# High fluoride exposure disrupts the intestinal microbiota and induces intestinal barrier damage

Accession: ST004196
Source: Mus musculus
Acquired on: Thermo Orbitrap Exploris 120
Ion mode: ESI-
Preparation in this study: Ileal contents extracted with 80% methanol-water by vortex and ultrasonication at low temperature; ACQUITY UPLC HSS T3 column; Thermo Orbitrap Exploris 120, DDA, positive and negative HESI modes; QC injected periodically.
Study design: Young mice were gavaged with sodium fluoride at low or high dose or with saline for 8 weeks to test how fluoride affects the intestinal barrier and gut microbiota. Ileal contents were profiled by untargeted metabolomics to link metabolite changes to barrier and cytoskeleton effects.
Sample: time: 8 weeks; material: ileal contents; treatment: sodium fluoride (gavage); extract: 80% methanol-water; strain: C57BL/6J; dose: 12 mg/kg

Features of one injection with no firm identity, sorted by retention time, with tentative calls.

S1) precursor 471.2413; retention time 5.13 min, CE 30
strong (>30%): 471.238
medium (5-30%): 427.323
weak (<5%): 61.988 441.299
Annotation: Ion formula C24H39O7S-; adduct and structure open. This scan alone may not settle the call. The spectrum may be mixed.

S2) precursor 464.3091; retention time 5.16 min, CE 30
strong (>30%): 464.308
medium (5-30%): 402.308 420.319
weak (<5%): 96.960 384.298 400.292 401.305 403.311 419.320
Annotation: Ion formula C27H43O6-; adduct and structure open. The selected precursor is its M+1 isotope peak.

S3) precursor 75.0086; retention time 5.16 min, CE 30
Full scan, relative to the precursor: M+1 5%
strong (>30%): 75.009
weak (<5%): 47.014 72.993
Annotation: Ion formula C2H3O3-; adduct and structure open. This scan alone may not settle the call.

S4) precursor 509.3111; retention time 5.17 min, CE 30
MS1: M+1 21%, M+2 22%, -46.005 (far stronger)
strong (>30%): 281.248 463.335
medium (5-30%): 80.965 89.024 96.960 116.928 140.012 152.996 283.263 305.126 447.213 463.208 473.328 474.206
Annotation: Best ion formula, uncertain: C28H45O8-.

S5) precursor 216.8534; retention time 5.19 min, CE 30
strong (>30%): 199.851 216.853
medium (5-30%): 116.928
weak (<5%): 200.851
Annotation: Likely inorganic or metal-containing ion.

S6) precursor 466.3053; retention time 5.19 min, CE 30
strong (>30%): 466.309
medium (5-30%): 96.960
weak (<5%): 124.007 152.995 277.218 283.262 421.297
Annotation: [M-H]- of C27H46O4S; a weak lead is cholesterol sulfate, CC(C)CCCC(C)C1CCC2C3CC=C4CC(OS(=O)(=O)O)CCC4(C)C3CCC12C or something close to it. The selected precursor is its M+1 isotope peak.

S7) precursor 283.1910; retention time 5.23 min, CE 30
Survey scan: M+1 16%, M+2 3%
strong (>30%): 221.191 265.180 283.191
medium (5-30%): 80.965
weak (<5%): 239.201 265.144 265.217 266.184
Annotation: Ion C16H27O4-, likely [M-H]- of C16H28O4; structure open. Likely class: Fatty Acyls.
Annotated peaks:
221.191 C15H25O- loss of CH2O3
265.180 C16H25O3- loss of H2O
283.191 C16H27O4- precursor

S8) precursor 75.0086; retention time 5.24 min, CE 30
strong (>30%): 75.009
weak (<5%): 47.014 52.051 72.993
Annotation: Ion C2H3O3-, likely [M-H]- of C2H4O3; structure open.

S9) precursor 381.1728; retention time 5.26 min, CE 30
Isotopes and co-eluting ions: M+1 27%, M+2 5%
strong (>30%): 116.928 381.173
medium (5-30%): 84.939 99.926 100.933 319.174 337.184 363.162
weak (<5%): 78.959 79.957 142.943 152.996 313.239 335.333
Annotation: Probably not a sample metabolite as such: chromium adduct ion, CrC18H33O5-.

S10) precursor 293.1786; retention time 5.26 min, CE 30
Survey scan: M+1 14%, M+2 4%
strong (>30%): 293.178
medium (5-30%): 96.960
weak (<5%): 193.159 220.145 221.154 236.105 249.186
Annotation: [M-H]- of C14H30O4S; a weak lead is Myristyl sulfate, CCCCCCCCCCCCCCOS(=O)(=O)O or something close to it. Likely class: Organic sulfuric acids and derivatives. This scan alone may not settle the call.
Possible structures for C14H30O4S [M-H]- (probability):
Myristyl sulfate, CCCCCCCCCCCCCCOS(=O)(=O)O 63%
not listed 37%
Annotated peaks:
96.960 HO4S-
193.159 C13H21O-
221.154 C14H21O2- loss of H8O2S
293.178 C14H29O4S- precursor

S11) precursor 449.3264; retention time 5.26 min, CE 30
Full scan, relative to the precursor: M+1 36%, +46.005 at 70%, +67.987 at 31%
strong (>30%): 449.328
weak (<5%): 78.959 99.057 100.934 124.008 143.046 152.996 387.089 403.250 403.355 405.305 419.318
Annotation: Ion formula C27H45O5-; adduct and structure open. This scan alone may not settle the call.

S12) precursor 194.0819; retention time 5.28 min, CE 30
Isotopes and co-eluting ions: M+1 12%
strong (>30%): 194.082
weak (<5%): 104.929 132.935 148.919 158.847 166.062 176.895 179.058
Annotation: Likely inorganic or metal-containing ion.

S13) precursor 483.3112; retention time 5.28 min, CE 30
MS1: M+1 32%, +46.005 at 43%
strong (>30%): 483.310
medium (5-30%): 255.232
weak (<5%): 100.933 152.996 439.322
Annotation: Ion C30H43O5-, likely [M-H]- of C30H44O5; structure open. This ion alone may not settle the call.
Annotated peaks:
255.232 C16H31O2-
439.322 C29H43O3- loss of CO2
483.310 C30H43O5- precursor

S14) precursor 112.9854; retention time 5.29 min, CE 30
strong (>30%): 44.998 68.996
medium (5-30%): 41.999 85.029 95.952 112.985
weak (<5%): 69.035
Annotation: Ion formula C2F3O2-; adduct and structure open. Much of the strong signal is not assigned to this ion.

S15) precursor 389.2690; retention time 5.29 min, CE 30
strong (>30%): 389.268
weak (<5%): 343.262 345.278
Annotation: Ion formula C24H37O4-; adduct and structure open. Likely class: Steroids and steroid derivatives. The spectrum may be mixed.
Annotated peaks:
345.278 C23H37O2- loss of CO2
389.268 C24H37O4- precursor

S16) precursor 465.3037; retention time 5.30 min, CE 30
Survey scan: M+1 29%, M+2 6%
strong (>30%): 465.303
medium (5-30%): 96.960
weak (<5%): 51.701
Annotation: [M-H]- of C27H46O4S; probably cholesterol sulfate, CC(C)CCCC(C)C1CCC2C3CC=C4CC(OS(=O)(=O)O)CCC4(C)C3CCC12C or a near isomer. Likely class: Steroids and steroid derivatives. This scan alone may not settle the call.
Possible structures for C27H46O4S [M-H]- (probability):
cholesterol sulfate, CC(C)CCCC(C)C1CCC2C3CC=C4CC(OS(=O)(=O)O)CCC4(C)C3CCC12C 45%
CC(CCC(C)(C)C)C1CCC2C3CC=C4CC(OS(=O)(=O)O)CCC4(C)C3CCC12C 10%
CC(C)CCCC(C)C1CC2C3CC=C4CC(OS(=O)(=O)O)CCC4(C)C3CCC2(C)C1 3%
not listed 42%
Annotated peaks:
96.960 HO4S-
465.303 C27H45O4S- precursor

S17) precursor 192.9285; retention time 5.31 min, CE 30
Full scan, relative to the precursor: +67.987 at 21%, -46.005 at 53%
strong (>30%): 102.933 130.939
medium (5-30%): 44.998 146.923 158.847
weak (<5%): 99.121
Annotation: Likely inorganic or metal-containing ion.

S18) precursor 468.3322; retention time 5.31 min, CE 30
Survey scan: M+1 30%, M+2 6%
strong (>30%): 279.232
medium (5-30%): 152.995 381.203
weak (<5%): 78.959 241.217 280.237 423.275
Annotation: Formula candidates: C26H46NO6- (score 0.92, explains 47%).

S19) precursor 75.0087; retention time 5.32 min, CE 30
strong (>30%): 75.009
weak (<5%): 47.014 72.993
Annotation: Ion formula C2H3O3-; adduct and structure open. This scan alone may not settle the call.

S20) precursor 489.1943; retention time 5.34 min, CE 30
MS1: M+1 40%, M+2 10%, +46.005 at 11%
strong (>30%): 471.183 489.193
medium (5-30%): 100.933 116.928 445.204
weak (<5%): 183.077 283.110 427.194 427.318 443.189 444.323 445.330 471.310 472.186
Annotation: Formula candidates: C29H30ClN2O3- (score 0.20, explains 51%). Precursor loses H2O to 471.183, CO2 to 445.204.

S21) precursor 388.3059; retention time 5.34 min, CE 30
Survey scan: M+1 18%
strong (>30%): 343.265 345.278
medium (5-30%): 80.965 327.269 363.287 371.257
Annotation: Ion formula C21H42NO5-; adduct and structure open. This scan alone may not settle the call.

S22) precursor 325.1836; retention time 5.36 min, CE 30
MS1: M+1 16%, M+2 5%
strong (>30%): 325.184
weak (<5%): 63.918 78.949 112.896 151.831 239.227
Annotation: Best ion formula, uncertain: C18H29O3S-. This scan alone may not settle the call.

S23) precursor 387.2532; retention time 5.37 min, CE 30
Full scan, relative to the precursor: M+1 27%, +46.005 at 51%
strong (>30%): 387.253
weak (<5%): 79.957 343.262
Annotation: Best ion formula, uncertain: C24H35O4-. This scan alone may not settle the call.
Annotated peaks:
343.262 C23H35O2- loss of CO2
387.253 C24H35O4- precursor

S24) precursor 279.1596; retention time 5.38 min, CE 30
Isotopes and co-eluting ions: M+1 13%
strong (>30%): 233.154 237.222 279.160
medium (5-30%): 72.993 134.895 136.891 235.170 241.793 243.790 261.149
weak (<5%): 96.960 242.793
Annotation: Ion formula C16H23O4-; adduct and structure open.

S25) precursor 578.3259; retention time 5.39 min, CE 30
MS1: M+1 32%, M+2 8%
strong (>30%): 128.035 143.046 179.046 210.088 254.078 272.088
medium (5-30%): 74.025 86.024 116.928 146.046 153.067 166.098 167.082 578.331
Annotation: [M-H]- of C30H49N3O6S; probably CC(C)=CCCC(C)=CCCC(C)=CCCC(C)=CCSCC(NC(=O)CCC(N)C(=O)O)C(=O)NCC(=O)O or a near isomer. Likely class: Carboxylic acids and derivatives.
Possible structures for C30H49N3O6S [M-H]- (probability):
CC(C)=CCCC(C)=CCCC(C)=CCCC(C)=CCSCC(NC(=O)CCC(N)C(=O)O)C(=O)NCC(=O)O 73%
not listed 27%
Annotated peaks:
74.025 C2H4NO2-
86.024 C3H4NO2-
128.035 C5H6NO3-
143.046 C5H7N2O3-
146.046 C5H8NO4-
153.067 C7H9N2O2-
166.098 C8H12N3O-
167.082 C8H11N2O2-
179.046 C8H7N2O3-
210.088 C9H12N3O3-
254.078 C10H12N3O5-
272.088 C10H14N3O6-
578.331 C30H48N3O6S- precursor

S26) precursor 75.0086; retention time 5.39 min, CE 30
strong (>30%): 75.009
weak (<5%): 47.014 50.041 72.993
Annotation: Ion formula C2H3O3-; adduct and structure open. May be an in-source fragment.

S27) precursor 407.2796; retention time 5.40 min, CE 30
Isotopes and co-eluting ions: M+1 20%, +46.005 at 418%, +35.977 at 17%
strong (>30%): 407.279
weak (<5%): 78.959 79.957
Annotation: Best ion formula, uncertain: C24H39O5-. This scan alone may not settle the call.

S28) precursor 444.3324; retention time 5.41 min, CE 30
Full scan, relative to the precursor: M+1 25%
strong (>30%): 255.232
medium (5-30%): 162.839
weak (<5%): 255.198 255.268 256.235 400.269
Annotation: Ion C24H46NO6-, likely [M+HCOO]- of C23H45NO4; structure open. Likely class: Fatty Acyls.
Annotated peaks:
255.232 C16H31O2-

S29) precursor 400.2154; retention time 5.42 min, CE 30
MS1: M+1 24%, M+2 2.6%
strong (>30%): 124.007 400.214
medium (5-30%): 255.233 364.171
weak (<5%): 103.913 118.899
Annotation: Best ion formula, uncertain: C20H34NO5S-. Likely class: Fatty Acyls.
Annotated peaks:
124.007 C2H6NO3S-
255.233 C16H31O2-
400.214 C20H34NO5S- precursor
